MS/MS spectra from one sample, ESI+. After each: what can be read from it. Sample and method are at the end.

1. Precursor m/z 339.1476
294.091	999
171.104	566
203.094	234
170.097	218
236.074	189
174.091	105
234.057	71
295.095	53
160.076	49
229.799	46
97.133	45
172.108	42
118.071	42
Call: Losses from the precursor: C2H7N to 294.091. Formula candidates: C15H23N4O3S+ (score 0.13, explains 83%). Retention 12.2 min.

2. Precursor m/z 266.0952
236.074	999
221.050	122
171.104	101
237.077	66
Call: Likely metal adduct ion. Retention 10.6 min.

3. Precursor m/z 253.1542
175.123	999	C11H15N2+ (loss of C2H6O3)
235.144	126	C13H19N2O2+ (loss of H2O)
238.048	108
193.134	82	C11H17N2O+ (loss of C2H4O2)
176.127	59
237.045	55
Call: Ion C13H21N2O3+, likely [M+H]+ of C13H20N2O3; structure open. Retention 9.9 min.

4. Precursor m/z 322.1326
87.067	999
236.074	951
57.045	856	C2H5N2+
88.075	527
218.063	290	C12H12NOS+
170.096	234
171.104	178
72.056	174
322.133	158	precursor
235.066	127	C10H11N4OS+ (loss of C4H9NO)
172.112	106	C12H14N+
174.091	104
174.013	103
250.077	101	C10H12N5OS+ (loss of C4H8O)
251.084	78	C12H15N2O2S+ (loss of C2H5N3)
237.077	78
234.058	65	C12H12NO2S+ (loss of C2H8N4)
Call: [M+H]+ of C14H19N5O2S; a weak lead is CN=C(N)NNS(=O)(=O)c1cccc2c(N(C)C)cccc12 or something close to it. Likely class: Naphthalenes. Retention 9.3 min.
Chance of each structure for C14H19N5O2S [M+H]+: CN=C(N)NNS(=O)(=O)c1cccc2c(N(C)C)cccc12 (37%); CC(=NN)NNS(=O)(=O)c1cccc2c(N(C)C)cccc12 (in silico) (5%); other (58%)

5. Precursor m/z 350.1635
116.106	999
57.045	917	C2H5N2+
83.061	738	C4H7N2+
73.064	572	C4H9O+
170.096	533
115.098	504	C4H11N4+
100.087	380	C4H10N3+
250.077	367	C10H12N5OS+
236.075	354
218.063	322	C12H12NOS+
174.013	315
85.077	292	C4H9N2+
59.061	219	C2H7N2+
174.091	211
350.164	197	precursor
101.083	180
251.084	174	C12H15N2O2S+ (loss of C4H9N3)
235.066	148	C10H11N4OS+
234.059	139	C12H12NO2S+
171.104	120
55.055	96	C4H7+
101.095	82
186.091	74
72.056	63
203.040	59	C9H7N4S+
202.087	56	C12H12NO2+
Call: Best ion formula, uncertain: C16H24N5O2S+. Retention 11.3 min.

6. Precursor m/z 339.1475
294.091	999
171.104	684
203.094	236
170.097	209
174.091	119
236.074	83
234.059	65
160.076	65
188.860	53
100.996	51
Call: Losses from the precursor: C2H7N to 294.091. Formula candidates: C15H23N4O3S+ (score 0.18, explains 90%). Retention 11.5 min.

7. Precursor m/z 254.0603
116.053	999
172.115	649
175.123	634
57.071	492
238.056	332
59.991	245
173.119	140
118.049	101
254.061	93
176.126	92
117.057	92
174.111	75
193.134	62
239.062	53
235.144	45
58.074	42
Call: Fragments with one fitting formula: 118.049 C4H8NO3+, 57.071 C4H9+. Retention 10.1 min.

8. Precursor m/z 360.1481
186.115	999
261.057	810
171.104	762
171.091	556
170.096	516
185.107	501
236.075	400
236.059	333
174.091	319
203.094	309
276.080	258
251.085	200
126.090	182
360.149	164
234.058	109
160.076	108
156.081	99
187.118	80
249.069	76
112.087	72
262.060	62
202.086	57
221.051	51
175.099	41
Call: Unassigned. Retention 9.1 min.

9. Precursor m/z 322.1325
87.067	999
236.074	976
57.045	896	C2H5N2+
88.075	644
218.063	338	C12H12NOS+
170.096	270
171.104	238
72.056	204
322.135	164	precursor
86.072	157	C3H8N3+
87.079	146
235.065	131	C10H11N4OS+ (loss of C4H9NO)
250.077	130	C10H12N5OS+ (loss of C4H8O)
172.112	118	C12H14N+
237.077	94
174.091	90
174.014	84
251.084	83	C12H15N2O2S+ (loss of C2H5N3)
234.059	75	C12H12NO2S+ (loss of C2H8N4)
221.051	44	C9H9N4OS+
219.067	41
Call: [M+H]+ of C14H19N5O2S; a weak lead is CN=C(N)NNS(=O)(=O)c1cccc2c(N(C)C)cccc12 or something close to it. Likely class: Naphthalenes. Retention 9.8 min.
Chance of each structure for C14H19N5O2S [M+H]+: CN=C(N)NNS(=O)(=O)c1cccc2c(N(C)C)cccc12 (37%); CC(=NN)NNS(=O)(=O)c1cccc2c(N(C)C)cccc12 (in silico) (5%); other (58%)

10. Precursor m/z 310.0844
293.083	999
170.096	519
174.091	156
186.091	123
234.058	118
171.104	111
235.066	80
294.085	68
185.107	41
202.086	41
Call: Likely calcium adduct ion: CaC9H21N3O4Cl+. Retention 11.7 min.

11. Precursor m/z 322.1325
87.067	999
57.045	963	C2H5N2+
236.074	934
88.075	658
218.063	305	C12H12NOS+
170.096	261
171.104	228
72.056	217
322.133	162	precursor
235.066	115	C10H11N4OS+ (loss of C4H9NO)
250.077	114	C10H12N5OS+ (loss of C4H8O)
251.084	112	C12H15N2O2S+ (loss of C2H5N3)
174.013	107
172.112	107	C12H14N+
174.091	94
237.077	92
234.058	83
221.049	46	C9H9N4OS+
Call: [M+H]+ of C14H19N5O2S; a weak lead is CN=C(N)NNS(=O)(=O)c1cccc2c(N(C)C)cccc12 or something close to it. Likely class: Naphthalenes. Retention 9.0 min.
Chance of each structure for C14H19N5O2S [M+H]+: CN=C(N)NNS(=O)(=O)c1cccc2c(N(C)C)cccc12 (37%); CC(=NN)NNS(=O)(=O)c1cccc2c(N(C)C)cccc12 (in silico) (5%); other (58%)

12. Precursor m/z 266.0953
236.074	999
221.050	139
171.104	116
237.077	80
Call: Likely metal adduct ion. Retention 13.6 min.

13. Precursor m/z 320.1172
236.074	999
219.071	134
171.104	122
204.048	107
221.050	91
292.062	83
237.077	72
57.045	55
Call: Fragments with one fitting formula: 57.045 C2H5N2+. Formula candidates: C14H18N5O2S+ (score 0.28, explains 87%). Retention 9.2 min.

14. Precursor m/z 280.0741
156.081	999	C11H10N+
160.076	348	C10H10NO+
157.088	142
220.042	137	C11H10NO2S+ (loss of CH4N2O)
132.081	125	C9H10N+
147.044	122	C9H7O2+
192.048	118	C10H10NOS+ (loss of C2H4N2O2)
188.070	108	C11H10NO2+ (loss of CH4N2OS)
131.049	79	C9H7O+
172.076	66	C11H10NO+
115.054	52	C9H7+
Call: Best ion formula, uncertain: C12H14N3O3S+. Retention 10.6 min.

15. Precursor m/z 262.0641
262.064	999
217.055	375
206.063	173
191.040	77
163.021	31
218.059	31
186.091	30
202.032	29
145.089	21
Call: Formula candidates: C12H12N3O2S+ (score 0.83, explains 89%). Top candidate: [M+H]+ of C12H11N3O2S. If C12H12N3O2S+: fragments: 206.063 C11H12NOS+, 202.032 C11H8NOS+, 186.091 C12H12NO+, 163.021 C9H7OS+. Retention 9.4 min.

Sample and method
Source given for the study: environmental samples
Method: carbonyl derivatization
Material: fracking fluid
Project: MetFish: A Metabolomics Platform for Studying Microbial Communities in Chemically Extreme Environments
